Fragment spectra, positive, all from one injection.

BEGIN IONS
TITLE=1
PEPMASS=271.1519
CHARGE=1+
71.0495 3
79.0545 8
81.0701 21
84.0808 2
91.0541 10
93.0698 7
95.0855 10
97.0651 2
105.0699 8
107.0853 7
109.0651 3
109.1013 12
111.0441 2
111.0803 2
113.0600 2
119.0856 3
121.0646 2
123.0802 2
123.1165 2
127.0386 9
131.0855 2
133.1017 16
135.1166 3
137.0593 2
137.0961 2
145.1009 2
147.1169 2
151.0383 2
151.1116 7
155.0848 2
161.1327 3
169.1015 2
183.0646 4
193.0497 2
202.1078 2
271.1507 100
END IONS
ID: By mass alone: 169.1015 C13H13+, 161.1327 C12H17+, 147.1169 C11H15+, 145.1009 C11H13+, 135.1166 C10H15+, 133.1017 C10H13+, 131.0855 C10H11+, 123.1165 C9H15+, 119.0856 C9H11+, 109.1013 C8H13+, 107.0853 C8H11+, 105.0699 C8H9+, 95.0855 C7H11+, 93.0698 C7H9+, 91.0541 C7H7+, 84.0808 C5H10N+, 81.0701 C6H9+, 79.0545 C6H7+, 71.0495 C4H7O+. Possible markers: 91.0541 (benzyl or tropylium). Elutes at 8.8 min.

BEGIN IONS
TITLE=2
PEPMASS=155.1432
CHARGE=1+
71.0495 58 C4H7O+
71.0859 16 C5H11+
72.9375 32
79.0545 5 C6H7+
81.0702 39 C6H9+
83.0494 3 C5H7O+
83.0858 3 C6H11+
85.0285 2
85.0650 7 C5H9O+
85.1014 53 C6H13+
90.9478 23
91.0545 3
93.0700 3 C7H9+
95.0493 11
95.0857 49 C7H11+
97.0649 3 C6H9O+
98.9842 2
99.0441 2
99.0807 13 C6H11O+
108.9584 9
109.0651 10
109.1013 14 C8H13+
111.0443 8
111.0808 4 C7H11O+
113.0600 5
113.0962 27 C7H13O+
113.9638 37
123.0438 2
127.0758 4
131.9744 28
137.0600 10
137.0793 2
137.0959 4
137.1326 2
140.0472 5
155.1433 100 precursor
END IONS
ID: Likely formula C10H18O ([M+H]+, ion C10H19O+). Estimated probability 0.75. Elutes at 9.0 min.

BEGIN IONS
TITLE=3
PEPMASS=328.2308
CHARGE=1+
79.0545 10 C6H7+
81.0703 17 C6H9+
83.0857 5 C6H11+
87.0265 12 C4H7S+
91.0542 7 C7H7+
93.0701 13 C7H9+
95.0858 12 C7H11+
97.0108 7 C5H5S+
97.1014 5 C7H13+
99.0266 14 C5H7S+
103.0391 14
105.0702 6 C8H9+
107.0859 8 C8H11+
109.1012 7 C8H13+
111.0265 12 C6H7S+
113.0421 6 C6H9S+
119.0856 6 C9H11+
121.1014 8 C9H13+
123.0804 4 C8H11O+
125.0420 8 C7H9S+
125.0963 7 C8H13O+
126.0996 5
133.1015 5 C10H13+
135.1167 4 C10H15+
138.0999 5
157.1043 7 C9H17S+
167.0892 21 C10H15S+
177.0551 10
183.1205 29 C11H19S+
209.0993 5
227.1105 6 C12H19O2S+
292.1982 7
293.1935 46 C18H29OS+
310.2196 9 C18H32NOS+
311.2039 53 C18H31O2S+
328.2306 100 precursor
END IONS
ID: Ion formula probably C18H34NO2S+. Estimated probability 0.78. Elutes at 9.1 min.

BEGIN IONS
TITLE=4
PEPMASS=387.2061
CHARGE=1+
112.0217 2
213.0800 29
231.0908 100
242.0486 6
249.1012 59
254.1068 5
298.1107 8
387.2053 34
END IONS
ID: Formula candidates: C16H37O6P2+ (82% of fragment height); C17H31N4O4S+ (89% of fragment height). Elutes at 9.2 min.

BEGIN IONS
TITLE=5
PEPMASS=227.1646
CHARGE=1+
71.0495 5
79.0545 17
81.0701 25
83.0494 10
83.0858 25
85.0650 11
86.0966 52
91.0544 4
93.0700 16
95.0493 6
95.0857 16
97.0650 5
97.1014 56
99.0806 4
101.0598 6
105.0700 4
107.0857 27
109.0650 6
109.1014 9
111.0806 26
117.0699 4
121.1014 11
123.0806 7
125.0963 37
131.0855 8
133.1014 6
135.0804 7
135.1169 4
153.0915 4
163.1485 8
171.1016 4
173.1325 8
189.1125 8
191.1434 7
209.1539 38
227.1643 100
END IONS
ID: Losses from the precursor: H2O to 209.1539, 2 H2O to 191.1434, 3 H2O to 173.1325, CH2O2 + H2O to 163.1485. By mass alone: 163.1485 C12H19+, 135.1169 C10H15+, 125.0963 C8H13O+, 123.0806 C8H11O+, 121.1014 C9H13+, 111.0806 C7H11O+, 109.1014 C8H13+, 109.0650 C7H9O+, 107.0857 C8H11+, 101.0598 C5H9O2+, 99.0806 C6H11O+, 97.1014 C7H13+, 97.0650 C6H9O+, 95.0857 C7H11+, 95.0493 C6H7O+, 93.0700 C7H9+, 85.0650 C5H9O+, 83.0858 C6H11+, 83.0494 C5H7O+, 81.0701 C6H9+, 79.0545 C6H7+, 71.0495 C4H7O+. Elutes at 9.4 min.

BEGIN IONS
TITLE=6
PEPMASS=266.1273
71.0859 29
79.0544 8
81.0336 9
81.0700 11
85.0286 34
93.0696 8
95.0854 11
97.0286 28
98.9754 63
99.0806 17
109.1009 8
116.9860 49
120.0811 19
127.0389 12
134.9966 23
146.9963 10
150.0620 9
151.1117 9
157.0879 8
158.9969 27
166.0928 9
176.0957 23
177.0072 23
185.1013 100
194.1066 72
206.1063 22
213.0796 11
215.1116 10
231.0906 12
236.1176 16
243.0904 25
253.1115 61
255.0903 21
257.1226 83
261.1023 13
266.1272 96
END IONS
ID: Losses from the precursor: CH2O to 236.1176, H2O + NH3 to 231.0906, C2H4O2 to 206.1063. By mass alone: 120.0811 C8H10N+, 109.1009 C8H13+, 99.0806 C6H11O+, 95.0854 C7H11+, 93.0696 C7H9+, 85.0286 C4H5O2+, 81.0700 C6H9+, 81.0336 C5H5O+, 79.0544 C6H7+, 71.0859 C5H11+. Possible markers: 120.0811 (phenylalanine immonium). Elutes at 9.6 min.

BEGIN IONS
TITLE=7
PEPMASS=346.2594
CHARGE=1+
79.0545 8 C6H7+
81.0702 12 C6H9+
83.0493 3
83.0857 7 C6H11+
91.0542 7 C7H7+
93.0701 8 C7H9+
95.0856 12 C7H11+
97.1013 11 C7H13+
105.0698 6 C8H9+
107.0857 18 C8H11+
109.1014 53 C8H13+
111.0805 3
112.0994 3
119.0859 8 C9H11+
121.1015 5 C9H13+
125.0962 10 C8H13O+
131.0856 3
133.1015 8 C10H13+
137.0963 4 C9H13O+
145.1015 3
146.0601 3
147.1172 5 C11H15+
149.0961 3
155.1069 29 C9H15O2+
159.0918 3
159.1169 4
173.1176 100 C9H17O3+
189.1123 12 C9H17O4+
275.2006 22 C18H27O2+
293.2104 4
END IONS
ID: Likely formula C18H32O5 ([M+NH4]+, ion C18H36NO5+). Estimated probability 0.84. Elutes at 9.7 min.

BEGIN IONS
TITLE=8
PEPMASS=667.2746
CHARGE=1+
188.0689 6 C9H11NNaO2+
293.1269 4
311.1364 17
349.1161 4
360.1080 5 C18H18NO7+
382.1893 4
468.1885 8 C26H27N3NaO4+
469.1980 5
472.1837 13 C25H27N3NaO5+
513.1866 15 C27H28N3NaO6+•
514.1929 6
591.2589 17
635.2488 100 C34H36N4NaO7+
667.2729 30 precursor
END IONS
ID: Likely formula C35H40N4O8 ([M+Na]+, ion C35H40N4NaO8+). Estimated probability 0.93. Elutes at 9.9 min.
Candidates for C35H40N4O8 [M+Na]+, with the chance of each: C=CC1=C(C)C(Cc2[nH]c(C3c4[nH]c(Cc5[nH]c(C=O)c(C)c5CCO)c(C)c4C(=O)C3C(=O)OC)c(CCC(=O)O)c2C)NC1=O: 0.25; not listed: 0.75

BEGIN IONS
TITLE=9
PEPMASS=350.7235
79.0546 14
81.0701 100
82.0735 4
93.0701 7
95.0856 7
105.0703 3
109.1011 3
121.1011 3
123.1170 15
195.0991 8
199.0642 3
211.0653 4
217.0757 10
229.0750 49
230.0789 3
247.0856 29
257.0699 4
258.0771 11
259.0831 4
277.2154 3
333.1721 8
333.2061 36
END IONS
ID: By mass alone: 123.1170 C9H15+, 95.0856 C7H11+, 93.0701 C7H9+, 81.0701 C6H9+, 79.0546 C6H7+. Elutes at 10.3 min.

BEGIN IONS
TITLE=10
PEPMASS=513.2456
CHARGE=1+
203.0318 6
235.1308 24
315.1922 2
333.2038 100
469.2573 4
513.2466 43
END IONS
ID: Formula candidates: C27H38NaO8+ (100% of fragment height); C25H41N2O5S2+ (100% of fragment height). Elutes at 10.4 min.

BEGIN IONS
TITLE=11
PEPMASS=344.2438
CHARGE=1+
79.0544 37 C6H7+
81.0701 60 C6H9+
83.0494 90 C5H7O+
83.0857 23 C6H11+
91.0544 23 C7H7+
93.0700 59 C7H9+
95.0857 100 C7H11+
97.1014 58 C7H13+
99.0441 15 C5H7O2+
105.0700 23 C8H9+
107.0855 42 C8H11+
109.1014 18 C8H13+
111.0443 19 C6H7O2+
117.0703 17 C9H9+
119.0857 24 C9H11+
121.0650 24 C8H9O+
121.1012 30 C9H13+
123.0806 29 C8H11O+
125.0964 65 C8H13O+
131.0858 45 C10H11+
133.1014 17 C10H13+
135.0810 15 C9H11O+
145.1010 32 C11H13+
147.1167 16 C11H15+
149.1326 16 C11H17+
153.0914 23 C9H13O2+
165.0917 17 C10H13O2+
173.1329 94 C13H17+
189.1125 80 C9H17O4+
191.1432 52
209.1541 68 C13H21O2+
237.1463 19
263.2010 17 C17H27O2+
273.1852 97 C18H25O2+
291.1952 83 C18H27O3+
309.2062 45 C18H29O4+
END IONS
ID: A weak lead: FA 18:3;O3, C18H30O5, [M+NH4]+. Estimated probability 0.54. Elutes at 10.7 min.

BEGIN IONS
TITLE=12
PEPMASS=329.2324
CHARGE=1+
79.0544 25 C6H7+
81.0701 50 C6H9+
83.0494 36 C5H7O+
83.0856 29 C6H11+
85.0650 12 C5H9O+
87.0443 32 C4H7O2+
91.0545 15 C7H7+
93.0700 45 C7H9+
95.0493 11 C6H7O+
95.0858 39 C7H11+
96.9953 30
97.0650 17 C6H9O+
97.1013 29 C7H13+
105.0701 13 C8H9+
107.0860 31 C8H11+
108.0889 7
109.1014 100 C8H13+
111.0802 11 C7H11O+
119.0858 19 C9H11+
121.1013 28 C9H13+
123.0422 7
125.0962 60 C8H13O+
133.1013 11 C10H13+
137.0579 15
137.0962 14 C9H13O+
139.1120 20 C9H15O+
155.1071 34 C9H15O2+
157.1227 40 C9H17O2+
173.1176 92 C9H17O3+
189.1124 18 C9H17O4+
197.0788 13
255.1194 23
275.1993 22
276.2037 18
293.2104 33 C18H29O3+
300.1229 12
END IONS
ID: Likely formula C18H32O5 ([M+H]+, ion C18H33O5+). Estimated probability 0.79. Elutes at 10.7 min.

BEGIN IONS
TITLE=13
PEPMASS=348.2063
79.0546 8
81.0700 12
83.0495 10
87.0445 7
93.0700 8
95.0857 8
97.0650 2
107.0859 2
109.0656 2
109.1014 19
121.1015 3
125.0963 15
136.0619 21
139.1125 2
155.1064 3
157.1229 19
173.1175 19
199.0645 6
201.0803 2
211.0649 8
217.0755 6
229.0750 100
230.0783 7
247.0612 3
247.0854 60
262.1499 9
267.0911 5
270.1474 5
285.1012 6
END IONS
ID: By mass alone: 173.1175 C9H17O3+, 157.1229 C9H17O2+, 136.0619 C5H6N5+, 125.0963 C8H13O+, 109.1014 C8H13+, 95.0857 C7H11+, 93.0700 C7H9+, 87.0445 C4H7O2+, 83.0495 C5H7O+, 81.0700 C6H9+, 79.0546 C6H7+. Possible markers: 136.0619 (protonated adenine). Elutes at 10.7 min.

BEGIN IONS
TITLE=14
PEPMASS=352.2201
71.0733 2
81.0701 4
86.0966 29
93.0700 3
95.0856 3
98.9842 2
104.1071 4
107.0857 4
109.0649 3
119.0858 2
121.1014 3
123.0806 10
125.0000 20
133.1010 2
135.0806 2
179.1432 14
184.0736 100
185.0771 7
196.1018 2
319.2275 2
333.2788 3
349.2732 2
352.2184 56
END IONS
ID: By mass alone: 123.0806 C8H11O+, 86.0966 C5H12N+. Elutes at 10.9 min.

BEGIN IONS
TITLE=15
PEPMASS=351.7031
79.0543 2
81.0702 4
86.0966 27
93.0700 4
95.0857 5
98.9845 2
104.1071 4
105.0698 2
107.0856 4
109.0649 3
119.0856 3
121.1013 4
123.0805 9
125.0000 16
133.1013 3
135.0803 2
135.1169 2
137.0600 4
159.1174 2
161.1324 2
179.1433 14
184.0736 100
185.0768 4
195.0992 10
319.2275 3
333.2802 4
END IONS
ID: By mass alone: 123.0805 C8H11O+, 86.0966 C5H12N+. Elutes at 10.9 min.

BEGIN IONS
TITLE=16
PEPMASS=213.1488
71.0496 28 C4H7O+
79.0546 37 C6H7+
81.0701 55 C6H9+
83.0494 12 C5H7O+
83.0858 26 C6H11+
85.0286 100 C4H5O2+
88.0759 32
91.0545 42 C7H7+
93.0700 73 C7H9+
95.0493 31 C6H7O+
95.0857 33 C7H11+
97.0650 58 C6H9O+
98.0603 11
105.0703 14 C8H9+
107.0858 45 C8H11+
109.1013 19 C8H13+
111.0806 41 C7H11O+
117.0700 16 C9H9+
119.0858 58 C9H11+
121.1013 20 C9H13+
126.0550 27
133.1013 34 C10H13+
135.0808 15 C9H11O+
135.1169 74 C10H15+
137.0961 32 C9H13O+
140.0708 12
149.1328 45 C11H17+
153.1277 33 C10H17O+
159.1170 29 C12H15+
168.0660 17
168.1021 49
171.0771 15
177.1279 36 C12H17O+
195.0650 12
195.1380 63 C12H19O2+
196.0974 11
END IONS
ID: Likely formula C12H20O3 ([M+H]+, ion C12H21O3+). Estimated probability 0.75. Elutes at 11.0 min.

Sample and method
Organism or sample type: Solanum lycopersicum
Instrument: Q Exactive
Extract: methanol-water (1:1)
Method: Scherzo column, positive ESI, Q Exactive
Material: Core
Project: Tomato Endophyte Positive Mode
Repository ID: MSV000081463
